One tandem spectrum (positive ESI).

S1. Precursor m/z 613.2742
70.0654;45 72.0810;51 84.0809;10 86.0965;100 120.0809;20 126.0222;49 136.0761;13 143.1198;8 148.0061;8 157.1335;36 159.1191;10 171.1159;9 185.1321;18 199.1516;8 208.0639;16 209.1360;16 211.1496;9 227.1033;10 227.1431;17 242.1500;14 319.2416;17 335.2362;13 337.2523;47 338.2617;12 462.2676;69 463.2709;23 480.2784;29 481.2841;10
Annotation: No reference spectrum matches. No formula scored well. Fragments with one fitting formula: 120.0809 C8H10N+, 86.0965 C5H12N+, 84.0809 C5H10N+, 72.0810 C4H10N+, 70.0654 C4H8N+. Possible markers: 120.0809 (phenylalanine immonium), 86.0965 (leucine or isoleucine immonium), 70.0654 (proline immonium). RT 178 s.

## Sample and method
Organism or sample type: Mus musculus
Acquired on: Q-Exactive
Preparation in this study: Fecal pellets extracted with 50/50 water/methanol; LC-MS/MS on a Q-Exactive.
This injection: extract: 50/50 water/methanol; dose: 8 weeks; time: collection 15; latitude and longitude as deposited: 32.84 N, 117.26 W; medium: high-fat diet; cage: 2; genotype: LDLR knockout; treatment: intermittent hypoxia (IHH); material: feces; setting: In chamber
Project: Mouse Fecal Metabolites
Repository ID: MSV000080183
